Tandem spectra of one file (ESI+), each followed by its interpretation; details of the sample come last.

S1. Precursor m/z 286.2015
[72.0811, 0.871] = C4H10N+
[81.0702, 0.164] = C6H9+
[85.1102, 0.066]
[89.0599, 0.106]
[95.0857, 0.087] = C7H11+
[102.0914, 0.098] = C5H12NO+
[123.1170, 0.264] = C9H15+
[140.1440, 0.093] = C9H18N+
[156.0118, 0.072]
[186.1140, 0.084]
[240.9096, 0.104]
[286.2010, 1.000] = precursor
Assignment: Tentative composition C15H28NO4+. Retention 1.7 min.

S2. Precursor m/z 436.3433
[55.0035, 0.058]
[57.0706, 0.066] = C4H9+
[71.0862, 0.165] = C5H11+
[149.0236, 1.000] = C8H5O3+
[159.8049, 0.072]
[167.0345, 0.127] = C8H7O4+
[345.9116, 0.074]
Assignment: Likely formula C26H42O4 ([M+NH4]+, ion C26H46NO4+). Retention 1.7 min.
Chance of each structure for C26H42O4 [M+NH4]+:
Dinonyl phthalate, CCCCCCCCCOC(=O)c1ccccc1C(=O)OCCCCCCCCC: 0.11
Octyl decyl phthalate, CCCCCCCCCCOC(=O)c1ccccc1C(=O)OCCCCCCCC: 0.05
1-O-heptyl 2-O-undecyl benzene-1,2-dicarboxylate, CCCCCCCCCCCOC(=O)c1ccccc1C(=O)OCCCCCCC: 0.04
bis(2-ethylheptyl) benzene-1,2-dicarboxylate, CCCCCC(CC)COC(=O)c1ccccc1C(=O)OCC(CC)CCCCC: 0.03
other: 0.77

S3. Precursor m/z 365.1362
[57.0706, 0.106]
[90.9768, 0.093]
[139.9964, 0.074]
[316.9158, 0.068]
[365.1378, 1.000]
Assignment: Tentative composition C20H22NaO5+. Retention 1.6 min.

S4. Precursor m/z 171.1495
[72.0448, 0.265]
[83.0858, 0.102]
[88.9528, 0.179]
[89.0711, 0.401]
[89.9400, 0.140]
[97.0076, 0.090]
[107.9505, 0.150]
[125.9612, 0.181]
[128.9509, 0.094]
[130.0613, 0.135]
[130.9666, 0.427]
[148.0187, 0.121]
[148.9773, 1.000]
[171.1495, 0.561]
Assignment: Tentative composition C9H19N2O+. Much of the strong signal is not assigned to this ion. Retention 1.7 min.

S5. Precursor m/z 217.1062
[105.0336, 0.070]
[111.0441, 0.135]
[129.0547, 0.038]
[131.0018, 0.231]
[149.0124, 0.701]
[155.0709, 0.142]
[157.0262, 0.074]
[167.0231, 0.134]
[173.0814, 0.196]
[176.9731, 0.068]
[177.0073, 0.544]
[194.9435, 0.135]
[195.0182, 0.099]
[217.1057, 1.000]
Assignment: By mass alone: 155.0709 C8H11O3+, 129.0547 C6H9O3+, 111.0441 C6H7O2+. Retention 1.7 min.

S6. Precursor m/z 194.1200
[58.0657, 0.160] = C3H8N+
[59.0497, 0.140] = C3H7O+
[87.0443, 0.042] = C4H7O2+
[89.0599, 0.614]
[107.0702, 0.040]
[131.0015, 0.029]
[133.0860, 0.142]
[135.0441, 0.443] = C8H7O2+
[136.0475, 0.045]
[149.0124, 0.066]
[177.0073, 0.034]
[194.1177, 1.000] = precursor
Assignment: Likely formula C11H15NO2 ([M+H]+, ion C11H16NO2+). Retention 1.7 min.

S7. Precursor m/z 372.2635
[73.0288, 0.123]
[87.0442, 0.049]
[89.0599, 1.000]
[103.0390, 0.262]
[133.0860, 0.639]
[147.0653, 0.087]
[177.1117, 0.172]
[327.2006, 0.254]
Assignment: By mass alone: 103.0390 C4H7O3+, 89.0599 C4H9O2+, 73.0288 C3H5O2+. Retention 1.7 min.

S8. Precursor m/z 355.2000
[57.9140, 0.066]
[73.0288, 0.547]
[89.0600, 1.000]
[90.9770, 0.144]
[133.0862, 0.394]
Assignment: By mass alone: 133.0862 C6H13O3+, 89.0600 C4H9O2+, 73.0288 C3H5O2+. Retention 1.5 min.

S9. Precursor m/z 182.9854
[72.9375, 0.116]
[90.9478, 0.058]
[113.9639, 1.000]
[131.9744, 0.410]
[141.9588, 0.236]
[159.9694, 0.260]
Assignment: Reads as inorganic or metal-containing ion. Retention 1.5 min.

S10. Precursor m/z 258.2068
[81.0702, 0.084] = C6H9+
[102.0915, 1.000] = C5H12NO+
[103.0950, 0.072]
[123.1170, 0.330] = C9H15+
[140.0684, 0.214]
[258.2064, 0.769] = precursor
Assignment: Likely formula C14H27NO3 ([M+H]+, ion C14H28NO3+). Retention 1.6 min.
Chance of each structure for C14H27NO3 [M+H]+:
CCC(=O)OC1CC(C)(C)N(CCO)C(C)(C)C1 (in silico): 0.06
CCOC(=O)C1CC(C)(C)N(CCO)C(C)(C)C1: 0.06
other: 0.88

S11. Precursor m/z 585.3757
[81.0703, 0.086] = C6H9+
[84.0810, 0.359] = C5H10N+
[102.0918, 0.050] = C5H12NO+
[123.1172, 0.264] = C9H15+
[145.0500, 0.120] = C6H9O4+
[166.1594, 0.093] = C11H20N+
[184.1698, 0.813] = C11H22NO+
[202.1075, 1.000] = C9H16NO4+
[203.1113, 0.093]
[228.1235, 0.088] = C11H18NO4+
[284.1858, 0.448] = C15H26NO4+
[285.1845, 0.095] = C19H25O2+
[302.1968, 0.121] = C15H28NO5+
[585.3748, 0.509] = precursor
Assignment: Likely formula C30H52N2O9 ([M+H]+, ion C30H53N2O9+). A better scan would help confirm this. Retention 1.6 min.
Chance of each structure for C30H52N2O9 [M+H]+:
CC1(C)CC(O)CC(C)(C)N1CCOC(=O)CCC(=O)OC1CC(C)(C)N(CCOC(=O)CCC(=O)O)C(C)(C)C1 (in silico): 0.12
other: 0.88

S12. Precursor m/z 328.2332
[73.0288, 0.096] = C3H5O2+
[89.0599, 1.000] = C4H9O2+
[103.0391, 0.060] = C4H7O3+
[133.0861, 0.604] = C6H13O3+
[177.1126, 0.130] = C8H17O4+
[283.1751, 0.336] = C12H27O7+
Assignment: [M+NH4]+ of C14H30O7; best candidate, uncertain: CCOCCOCCOCCOCCOCCOCCO. Retention 1.6 min.
Chance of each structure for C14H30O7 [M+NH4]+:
CCOCCOCCOCCOCCOCCOCCO: 0.61
other: 0.39

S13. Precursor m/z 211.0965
[87.0442, 0.064] = C4H7O2+
[105.0337, 0.569] = C7H5O+
[106.0373, 0.046]
[149.0600, 1.000] = C9H9O2+
[150.0637, 0.124]
[168.0771, 0.086]
Assignment: [M+H]+ of C11H14O4; a weak lead is 2-(2-Hydroxyethoxy)ethyl benzoate, O=C(OCCOCCO)c1ccccc1 or something close to it. Class: Benzene and substituted derivatives. Retention 1.7 min.
Chance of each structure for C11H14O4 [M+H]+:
2-(2-Hydroxyethoxy)ethyl benzoate, O=C(OCCOCCO)c1ccccc1: 0.44
other: 0.56

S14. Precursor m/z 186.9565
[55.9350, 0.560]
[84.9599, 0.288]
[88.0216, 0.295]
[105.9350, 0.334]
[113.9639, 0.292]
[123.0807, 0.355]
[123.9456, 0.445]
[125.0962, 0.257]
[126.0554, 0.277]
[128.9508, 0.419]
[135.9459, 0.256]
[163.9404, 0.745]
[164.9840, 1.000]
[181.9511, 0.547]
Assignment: Reads as inorganic or metal-containing ion. Retention 1.4 min.

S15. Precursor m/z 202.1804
[57.0704, 0.133] = C4H9+
[62.0606, 1.000] = C2H8NO+
[81.0701, 0.073] = C6H9+
[85.0651, 0.043] = C5H9O+
[102.0915, 0.069] = C5H12NO+
[123.1169, 0.222] = C9H15+
[146.1177, 0.065] = C7H16NO2+
[202.1804, 0.407] = precursor
Assignment: Likely 4-Hydroxy-1-(2-hydroxyethyl)-2,2,6,6-tetramethylpiperidine, CC1(C)CC(O)CC(C)(C)N1CCO (C11H23NO2, [M+H]+). Retention 1.6 min.
Chance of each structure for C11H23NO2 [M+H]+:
4-Hydroxy-1-(2-hydroxyethyl)-2,2,6,6-tetramethylpiperidine, CC1(C)CC(O)CC(C)(C)N1CCO: 0.85
other: 0.15

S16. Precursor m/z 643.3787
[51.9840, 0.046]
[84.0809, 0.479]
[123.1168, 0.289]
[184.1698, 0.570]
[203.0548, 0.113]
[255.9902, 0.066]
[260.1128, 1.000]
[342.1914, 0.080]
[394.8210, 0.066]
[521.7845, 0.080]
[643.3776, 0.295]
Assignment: Tentative formulas, best first: C32H55N2O11+, score 0.10. By mass alone: 123.1168 C9H15+, 84.0809 C5H10N+. Retention 1.7 min.

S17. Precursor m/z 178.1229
[58.0657, 0.175] = C3H8N+
[73.0288, 0.072]
[91.0544, 0.092] = C7H7+
[119.0493, 0.424] = C8H7O+
[120.0526, 0.038]
[128.9509, 0.025]
[146.9614, 0.017]
[149.0125, 0.044]
[178.1229, 1.000] = precursor
Assignment: Likely formula C11H16NO ([M]+, ion C11H16NO+). Retention 1.6 min.
Chance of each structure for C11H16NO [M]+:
trimethyl(phenacyl)azanium, C[N+](C)(C)CC(=O)c1ccccc1: 0.52
other: 0.48

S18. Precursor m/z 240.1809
[59.0497, 0.183] = C3H7O+
[73.0288, 0.140] = C3H5O2+
[89.0599, 1.000] = C4H9O2+
[90.0632, 0.080]
[105.0336, 0.399]
[106.0367, 0.042]
[133.0861, 0.373]
[163.0757, 0.338]
[164.0787, 0.049]
[177.1117, 0.040] = C8H17O4+
[195.1230, 0.258] = C8H19O5+
Assignment: Tentative composition C10H26NO5+. Retention 1.7 min.
Chance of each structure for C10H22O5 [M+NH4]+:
3,6,9,12-Tetraoxatetradecan-1-ol, CCOCCOCCOCCOCCO: 0.26
Tetraglyme, COCCOCCOCCOCCOC: 0.05
other: 0.69

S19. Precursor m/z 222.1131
[58.0657, 0.444] = C3H8N+
[73.0288, 0.414] = C3H5O2+
[89.0598, 0.242]
[90.9768, 0.265]
[91.0543, 0.140] = C7H7+
[102.0916, 0.098] = C5H12NO+
[119.0494, 0.400] = C8H7O+
[135.0442, 0.111] = C8H7O2+
[149.0235, 0.071] = C8H5O3+
[163.0393, 0.128] = C9H7O3+
[178.1230, 0.393] = C11H16NO+
[179.1262, 0.073]
[199.9967, 0.105]
[222.1130, 1.000] = precursor
Assignment: Tentative composition C12H16NO3+. Retention 1.6 min.

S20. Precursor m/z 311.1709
[59.0262, 0.058]
[73.0288, 0.836] = C3H5O2+
[89.0599, 1.000] = C4H9O2+
[106.0844, 0.082]
[106.9276, 0.074]
[133.0858, 0.378] = C6H13O3+
[239.1496, 0.111] = C10H23O6+
[252.1745, 0.058]
[288.9265, 0.107]
Assignment: [M+H]+ of C13H26O8; a weak lead is O=COCCOCCOCCOCCOCCOCCO or something close to it. Retention 1.7 min.
Chance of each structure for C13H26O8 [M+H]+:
O=COCCOCCOCCOCCOCCOCCO: 0.41
O=C(O)CCOCCOCCOCCOCCOCCO: 0.03
other: 0.56

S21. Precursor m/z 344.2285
[89.0598, 1.000] = C4H9O2+ (piece *CCOCCO)
[90.0631, 0.060]
[105.0336, 0.311] = C7H5O+
[133.0860, 0.637] = C6H13O3+ (piece *CCOCCOCCO)
[163.0754, 0.397] = C10H11O2+
[164.0787, 0.054]
[177.1122, 0.167] = C8H17O4+ (piece *CCOCCOCCOCCO)
[327.2013, 0.351] = C14H31O8+
[328.2058, 0.066]
Assignment: Likely heptaethylene glycol, OCCOCCOCCOCCOCCOCCOCCO (C14H30O8, [M+NH4]+). Class: Organooxygen compounds. Retention 1.7 min.
Chance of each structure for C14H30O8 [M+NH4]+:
heptaethylene glycol, OCCOCCOCCOCCOCCOCCOCCO: 0.88
other: 0.12

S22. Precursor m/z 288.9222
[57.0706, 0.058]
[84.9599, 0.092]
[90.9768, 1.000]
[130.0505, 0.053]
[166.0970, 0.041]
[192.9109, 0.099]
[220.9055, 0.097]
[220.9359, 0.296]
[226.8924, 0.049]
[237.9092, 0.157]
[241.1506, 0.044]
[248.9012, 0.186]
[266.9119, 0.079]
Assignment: Reads as inorganic or metal-containing ion. Retention 1.5 min.

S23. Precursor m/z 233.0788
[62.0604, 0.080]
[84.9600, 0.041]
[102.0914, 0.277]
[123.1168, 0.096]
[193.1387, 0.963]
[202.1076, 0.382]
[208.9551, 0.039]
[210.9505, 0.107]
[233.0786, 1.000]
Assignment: Composition C11H14NaO4+; not identified further. This ion alone may not settle the call. Much of the strong signal is not assigned to this ion. Retention 1.7 min.

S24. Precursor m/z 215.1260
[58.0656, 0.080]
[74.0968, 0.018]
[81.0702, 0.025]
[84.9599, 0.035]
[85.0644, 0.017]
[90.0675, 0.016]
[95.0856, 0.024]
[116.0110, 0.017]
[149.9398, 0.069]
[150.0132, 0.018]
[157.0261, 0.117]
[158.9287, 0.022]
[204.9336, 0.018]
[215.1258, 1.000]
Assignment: By mass alone: 95.0856 C7H11+, 74.0968 C4H12N+, 58.0656 C3H8N+. Retention 1.7 min.

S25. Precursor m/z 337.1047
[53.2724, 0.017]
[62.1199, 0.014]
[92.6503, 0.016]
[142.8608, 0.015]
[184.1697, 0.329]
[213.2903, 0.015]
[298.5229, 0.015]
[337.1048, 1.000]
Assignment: Tentative composition C15H22KO6+. This ion alone may not settle the call. Retention 1.5 min.

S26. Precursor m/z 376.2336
[102.0916, 1.000] = C5H12NO+
[123.1170, 0.173] = C9H15+
[149.0601, 0.040] = C9H9O2+
[376.2337, 0.449] = precursor
Assignment: Tentative composition C18H34NO7+. Retention 1.6 min.

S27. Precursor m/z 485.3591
[102.0915, 1.000] = C5H12NO+
[184.1697, 0.124] = C11H22NO+ (piece *C1CC(C)(C)N(CCO)C(C)(C)C1)
[302.1954, 0.050] = C15H28NO5+ (piece *OC(=O)CCC(=O)OC1CC(C)(C)N(CCO)C(C)(C)C1)
[485.3590, 0.413] = precursor
Assignment: Likely CC1(C)CC(OC(=O)CCC(=O)OC2CC(C)(C)N(CCO)C(C)(C)C2)CC(C)(C)N1CCO (C26H48N2O6, [M+H]+). Retention 1.6 min.
Chance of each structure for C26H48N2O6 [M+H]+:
CC1(C)CC(OC(=O)CCC(=O)OC2CC(C)(C)N(CCO)C(C)(C)C2)CC(C)(C)N1CCO: 0.71
CCON1C(C)(C)CC(OC(=O)CCC(=O)OC2CC(C)(C)N(OCC)C(C)(C)C2)CC1(C)C: 0.04
other: 0.25

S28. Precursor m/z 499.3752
[56.0244, 0.042]
[84.0811, 0.113] = C5H10N+
[92.9614, 0.045]
[109.9614, 0.054]
[116.1072, 1.000] = C6H14NO+
[184.1698, 0.313] = C11H22NO+
[489.4766, 0.057]
[499.3743, 0.529] = precursor
Assignment: Tentative composition C27H51N2O6+. Retention 1.6 min.
Chance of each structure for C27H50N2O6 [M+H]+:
CCCON1C(C(C)C)CC(OC(=O)CC(=O)OC2CC(C(C)C)N(OC)C(C)(C)C2)CC1(C)C: 0.12
CCCON1C(C)(C)CC(OC(=O)CC(=O)OC2CC(C)(C)N(OCCC)C(C)(C)C2)CC1(C)C: 0.08
CC1(C)CC(OC(=O)CCCC(=O)OC2CC(C)(C)N(CCO)C(C)(C)C2)CC(C)(C)N1CCO (in silico): 0.03
other: 0.77

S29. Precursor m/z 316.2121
[62.0606, 0.063] = C2H8NO+
[81.0702, 0.057] = C6H9+
[102.0915, 1.000] = C5H12NO+
[103.0948, 0.052]
[123.1170, 0.221] = C9H15+
[149.0600, 0.171] = C9H9O2+
[316.2120, 0.420] = precursor
Assignment: Likely formula C16H29NO5 ([M+H]+, ion C16H30NO5+). Class: Fatty Acyls. Retention 1.6 min.
Chance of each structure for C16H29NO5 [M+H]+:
COC(=O)CCC(=O)OCCN1C(C)(C)CC(O)CC1(C)C: 0.11
CC1(C)CC(OC(=O)CCCC(=O)O)CC(C)(C)N1CCO (in silico): 0.03
COC(=O)CCC(=O)OC1CC(C)(C)N(CCO)C(C)(C)C1 (in silico): 0.03
other: 0.83

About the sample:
MS platform: Q Exactive
This injection: method: C18 reverse phase, positive ESI, Q Exactive; run type: blank
Tags: SEED, untargeted metabolomics, fecal
MassIVE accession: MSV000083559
